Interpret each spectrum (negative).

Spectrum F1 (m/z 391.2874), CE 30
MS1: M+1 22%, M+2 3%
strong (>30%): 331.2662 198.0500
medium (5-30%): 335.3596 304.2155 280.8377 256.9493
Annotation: Ion formula probably C21H43O4S-. This scan alone may not settle the call. Eluted at 668 s.

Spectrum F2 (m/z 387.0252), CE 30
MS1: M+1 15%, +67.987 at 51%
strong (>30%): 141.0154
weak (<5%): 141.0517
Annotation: Reads as salt cluster ion (C10H15O10Na4-). Confidence 0.79. Eluted at 668 s.

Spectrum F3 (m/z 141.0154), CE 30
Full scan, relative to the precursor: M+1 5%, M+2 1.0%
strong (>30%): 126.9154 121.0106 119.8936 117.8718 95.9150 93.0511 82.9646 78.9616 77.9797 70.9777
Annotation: Reads as inorganic or metal-containing ion. Confidence 0.65. Eluted at 668 s.

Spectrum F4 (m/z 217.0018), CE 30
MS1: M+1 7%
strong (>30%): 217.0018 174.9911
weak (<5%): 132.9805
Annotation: Formula candidates: C6H6N2O5P- (71% of fragment height). Mass differences fit C2H2O to 174.9911. Eluted at 668 s.

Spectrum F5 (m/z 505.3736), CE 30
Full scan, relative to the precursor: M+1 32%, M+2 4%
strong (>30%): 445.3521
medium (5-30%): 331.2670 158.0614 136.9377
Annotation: Ion formula probably C27H53O8-. Confidence 0.88. Eluted at 669 s.
Fragment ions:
- 445.3521 C25H49O6- (C2H4O2 lost)

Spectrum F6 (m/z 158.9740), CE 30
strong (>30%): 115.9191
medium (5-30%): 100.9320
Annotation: Reads as inorganic or metal-containing ion. Confidence 0.80. Eluted at 669 s.

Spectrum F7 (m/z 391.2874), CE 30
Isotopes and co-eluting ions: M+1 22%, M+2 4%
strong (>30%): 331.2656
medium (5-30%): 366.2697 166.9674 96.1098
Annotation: Ion formula probably C21H43O4S-. Confidence 0.76. Eluted at 670 s.
Structure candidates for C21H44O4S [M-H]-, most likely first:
- 3-octadecylsulfonylpropane-1,2-diol, CCCCCCCCCCCCCCCCCCS(=O)(=O)CC(O)CO, p=24%
- other, p=76%
Fragment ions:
- 331.2656 C19H39O2S- (C2H4O2 lost)

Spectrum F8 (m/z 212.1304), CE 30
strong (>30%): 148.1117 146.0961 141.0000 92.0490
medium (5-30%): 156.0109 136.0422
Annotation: Not annotated. The spectrum may be mixed. Eluted at 670 s.

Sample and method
Organism: Homo sapiens
Instrument: Thermo Q Exactive Plus Orbitrap
Study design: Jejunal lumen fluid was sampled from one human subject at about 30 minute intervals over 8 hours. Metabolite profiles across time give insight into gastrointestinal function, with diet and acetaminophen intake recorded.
Sample metadata: time: time point 3; material: jejunum lumen supernatant; method: CSH, negative mode; factor: Time point 3
Project: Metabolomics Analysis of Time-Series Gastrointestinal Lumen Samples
